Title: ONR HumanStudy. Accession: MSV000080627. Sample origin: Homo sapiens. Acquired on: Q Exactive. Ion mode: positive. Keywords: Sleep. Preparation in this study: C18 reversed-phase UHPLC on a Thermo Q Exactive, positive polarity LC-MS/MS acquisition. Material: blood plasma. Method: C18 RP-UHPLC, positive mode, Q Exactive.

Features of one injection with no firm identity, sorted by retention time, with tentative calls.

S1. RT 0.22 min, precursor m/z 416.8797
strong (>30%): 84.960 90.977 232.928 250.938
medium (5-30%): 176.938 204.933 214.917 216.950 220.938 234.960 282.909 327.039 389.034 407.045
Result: Reads as inorganic or metal-containing ion.

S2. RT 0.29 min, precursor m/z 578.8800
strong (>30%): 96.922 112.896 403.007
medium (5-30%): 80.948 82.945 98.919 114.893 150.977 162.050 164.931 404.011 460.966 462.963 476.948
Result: Reads as inorganic or metal-containing ion.

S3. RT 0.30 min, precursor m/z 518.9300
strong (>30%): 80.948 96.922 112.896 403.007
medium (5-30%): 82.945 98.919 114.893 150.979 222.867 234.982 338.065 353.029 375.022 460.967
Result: Reads as inorganic or metal-containing ion.

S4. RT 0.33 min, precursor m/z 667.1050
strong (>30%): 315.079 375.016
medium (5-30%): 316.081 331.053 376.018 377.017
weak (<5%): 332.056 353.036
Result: Tentative formulas, best first: C18H27N4O23+ 0.22. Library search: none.

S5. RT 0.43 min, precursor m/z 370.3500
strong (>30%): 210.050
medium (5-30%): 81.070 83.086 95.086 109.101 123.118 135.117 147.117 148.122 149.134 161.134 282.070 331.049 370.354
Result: Fragments with one fitting formula: 147.117 C11H15+, 135.117 C10H15+, 109.101 C8H13+, 95.086 C7H11+, 83.086 C6H11+, 81.070 C6H9+. No formula scored well. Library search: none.

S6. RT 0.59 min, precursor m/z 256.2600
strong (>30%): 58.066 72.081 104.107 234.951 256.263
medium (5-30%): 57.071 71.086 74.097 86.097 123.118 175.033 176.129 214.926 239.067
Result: No formula scored well. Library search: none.

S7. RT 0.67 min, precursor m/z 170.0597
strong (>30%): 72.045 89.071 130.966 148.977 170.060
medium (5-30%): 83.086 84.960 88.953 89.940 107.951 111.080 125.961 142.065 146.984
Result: Tentative composition C11H8NO+. This ion alone may not settle the call. Much of the strong signal is not assigned to this ion.

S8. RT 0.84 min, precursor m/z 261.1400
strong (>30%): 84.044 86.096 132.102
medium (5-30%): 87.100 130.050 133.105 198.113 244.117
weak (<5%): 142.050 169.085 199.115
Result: No formula scored well. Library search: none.

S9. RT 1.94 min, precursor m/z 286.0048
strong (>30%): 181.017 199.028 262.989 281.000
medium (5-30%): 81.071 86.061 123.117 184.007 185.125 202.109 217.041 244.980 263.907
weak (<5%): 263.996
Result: Fragments with one fitting formula: 81.071 C6H9+. No formula scored well. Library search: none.

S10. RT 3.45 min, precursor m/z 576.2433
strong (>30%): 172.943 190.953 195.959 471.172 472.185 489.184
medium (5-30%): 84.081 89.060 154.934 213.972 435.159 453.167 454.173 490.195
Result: Fragments with one fitting formula: 89.060 C4H9O2+, 84.081 C5H10N+. No formula scored well. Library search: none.

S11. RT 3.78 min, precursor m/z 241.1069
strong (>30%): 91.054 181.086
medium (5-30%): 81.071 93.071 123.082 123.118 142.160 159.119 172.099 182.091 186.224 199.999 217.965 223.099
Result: Ion C12H17O5+, likely [M+H]+ of C12H16O5; structure open.
Assigned peaks: m/z 91.054 C7H7+ (C5H10O5 lost) | m/z 93.071 C7H9+ (C5H8O5 lost) | m/z 181.086 C10H13O3+ (C2H4O2 lost)

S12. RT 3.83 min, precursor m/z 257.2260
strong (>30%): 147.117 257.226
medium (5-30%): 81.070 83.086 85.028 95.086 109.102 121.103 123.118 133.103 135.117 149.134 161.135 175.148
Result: Tentative composition C19H29+. This scan alone may not settle the call.
Assigned peaks: m/z 81.070 C6H9+ (C13H20 lost) | m/z 83.086 C6H11+ (C13H18 lost) | m/z 95.086 C7H11+ (C12H18 lost) | m/z 135.117 C10H15+ (C9H14 lost) | m/z 147.117 C11H15+ (C8H14 lost) | m/z 175.148 C13H19+ (C6H10 lost) | m/z 257.226 C19H29+ precursor

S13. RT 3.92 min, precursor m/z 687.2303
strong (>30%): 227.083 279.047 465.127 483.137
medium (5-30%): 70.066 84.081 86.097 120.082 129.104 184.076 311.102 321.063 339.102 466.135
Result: Fragments with one fitting formula: 120.082 C8H10N+, 86.097 C5H12N+, 84.081 C5H10N+, 70.066 C4H8N+. Tentative formulas, best first: C38H36N2NaO9+ 0.30. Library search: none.

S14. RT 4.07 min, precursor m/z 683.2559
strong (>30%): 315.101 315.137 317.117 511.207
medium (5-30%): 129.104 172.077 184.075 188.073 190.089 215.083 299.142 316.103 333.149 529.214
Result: No formula scored well. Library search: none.

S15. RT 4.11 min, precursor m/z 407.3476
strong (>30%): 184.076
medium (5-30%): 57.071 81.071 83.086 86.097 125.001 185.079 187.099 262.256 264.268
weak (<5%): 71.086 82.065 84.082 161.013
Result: Fragments with one fitting formula: 86.097 C5H12N+, 83.086 C6H11+, 81.071 C6H9+, 57.071 C4H9+. Tentative formulas, best first: C21H47N2O5+ 0.21. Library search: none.

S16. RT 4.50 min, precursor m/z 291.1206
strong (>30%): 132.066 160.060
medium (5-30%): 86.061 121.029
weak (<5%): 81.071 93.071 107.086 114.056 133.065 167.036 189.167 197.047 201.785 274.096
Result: Composition C14H20NaO5+; not identified further. This ion alone may not settle the call. Much of the strong signal is not assigned to this ion.

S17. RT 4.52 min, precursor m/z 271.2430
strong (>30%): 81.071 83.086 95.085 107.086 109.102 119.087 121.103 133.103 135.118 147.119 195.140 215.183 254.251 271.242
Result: Composition C20H31+; not identified further. This scan alone may not settle the call.

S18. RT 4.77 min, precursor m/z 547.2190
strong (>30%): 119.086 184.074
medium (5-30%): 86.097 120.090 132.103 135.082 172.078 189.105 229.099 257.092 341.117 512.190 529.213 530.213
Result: Fragments with one fitting formula: 119.086 C9H11+, 86.097 C5H12N+. No formula scored well. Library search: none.

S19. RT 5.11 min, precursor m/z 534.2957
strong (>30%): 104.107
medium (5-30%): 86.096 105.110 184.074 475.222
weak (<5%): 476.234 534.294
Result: Probably LPC 16:0, C24H50NO7P, as [M+K]+. This scan alone may not settle the call.
Assigned peaks: m/z 86.096 C5H12N+ | m/z 104.107 C5H14NO+ | m/z 475.222 C21H41KO7P+ (C3H9N lost) | m/z 534.294 C24H50KNO7P+ precursor

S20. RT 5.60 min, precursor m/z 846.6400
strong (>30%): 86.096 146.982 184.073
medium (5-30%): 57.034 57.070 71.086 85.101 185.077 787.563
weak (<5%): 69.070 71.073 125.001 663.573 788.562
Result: Ion C50H89NO7P+, likely [M+H]+ of C50H88NO7P; structure open. This scan alone may not settle the call.
Assigned peaks: m/z 57.034 C3H5O+ | m/z 57.070 C4H9+ | m/z 71.086 C5H11+ | m/z 85.101 C6H13+ | m/z 86.096 C5H12N+ | m/z 184.073 C5H15NO4P+ | m/z 787.563 C47H80O7P+ (C3H9N lost)

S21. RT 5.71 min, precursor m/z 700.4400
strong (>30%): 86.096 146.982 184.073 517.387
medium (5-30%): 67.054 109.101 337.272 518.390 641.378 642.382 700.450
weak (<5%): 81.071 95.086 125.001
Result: Fragments with one fitting formula: 109.101 C8H13+, 86.096 C5H12N+, 67.054 C5H7+. No formula scored well. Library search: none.

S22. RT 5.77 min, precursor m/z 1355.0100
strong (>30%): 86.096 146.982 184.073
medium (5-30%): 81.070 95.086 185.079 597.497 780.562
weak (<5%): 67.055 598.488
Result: Fragments with one fitting formula: 95.086 C7H11+, 86.096 C5H12N+, 81.070 C6H9+. No formula scored well. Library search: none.

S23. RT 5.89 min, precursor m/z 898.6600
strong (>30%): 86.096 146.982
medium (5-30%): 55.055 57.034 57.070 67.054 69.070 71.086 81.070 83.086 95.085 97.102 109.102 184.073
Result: Tentative composition C50H92NO12+. This ion alone may not settle the call.
Assigned peaks: m/z 55.055 C4H7+ | m/z 57.034 C3H5O+ | m/z 57.070 C4H9+ | m/z 67.054 C5H7+ | m/z 69.070 C5H9+ | m/z 71.086 C5H11+ | m/z 81.070 C6H9+ | m/z 83.086 C6H11+ | m/z 86.096 C5H12N+ | m/z 95.085 C7H11+ | m/z 184.073 C9H12O4+•

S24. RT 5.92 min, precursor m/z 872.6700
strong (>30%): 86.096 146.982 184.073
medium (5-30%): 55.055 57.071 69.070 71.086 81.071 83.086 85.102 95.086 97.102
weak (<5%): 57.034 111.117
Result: Fragments with one fitting formula: 97.102 C7H13+, 95.086 C7H11+, 86.096 C5H12N+, 85.102 C6H13+, 83.086 C6H11+, 81.071 C6H9+, 71.086 C5H11+, 69.070 C5H9+, 57.071 C4H9+, 55.055 C4H7+. No formula scored well. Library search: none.

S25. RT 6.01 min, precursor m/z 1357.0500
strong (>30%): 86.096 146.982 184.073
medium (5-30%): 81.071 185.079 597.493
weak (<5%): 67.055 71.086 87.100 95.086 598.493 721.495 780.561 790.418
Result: Fragments with one fitting formula: 86.096 C5H12N+, 81.071 C6H9+. No formula scored well. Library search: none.

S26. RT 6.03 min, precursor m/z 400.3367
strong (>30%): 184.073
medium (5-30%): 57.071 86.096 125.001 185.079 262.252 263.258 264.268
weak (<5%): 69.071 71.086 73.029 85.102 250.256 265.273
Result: Fragments with one fitting formula: 86.096 C5H12N+, 57.071 C4H9+. No formula scored well. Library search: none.

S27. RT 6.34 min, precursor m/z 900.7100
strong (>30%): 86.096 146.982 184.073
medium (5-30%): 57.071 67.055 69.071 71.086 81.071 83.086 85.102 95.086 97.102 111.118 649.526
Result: Fragments with one fitting formula: 111.118 C8H15+, 97.102 C7H13+, 95.086 C7H11+, 86.096 C5H12N+, 85.102 C6H13+, 83.086 C6H11+, 81.071 C6H9+, 71.086 C5H11+, 69.071 C5H9+, 67.055 C5H7+, 57.071 C4H9+. No formula scored well. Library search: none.

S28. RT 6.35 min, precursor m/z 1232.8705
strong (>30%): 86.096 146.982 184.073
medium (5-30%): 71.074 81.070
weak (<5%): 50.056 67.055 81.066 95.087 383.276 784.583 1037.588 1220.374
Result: Fragments with one fitting formula: 86.096 C5H12N+, 81.070 C6H9+. No formula scored well. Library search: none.

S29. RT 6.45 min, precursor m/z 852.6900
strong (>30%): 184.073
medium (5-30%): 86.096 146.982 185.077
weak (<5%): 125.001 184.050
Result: A weak lead: PC O-42:4, C50H94NO7P, [M+H]+.
Assigned peaks: m/z 86.096 C5H12N+ | m/z 184.073 C5H15NO4P+
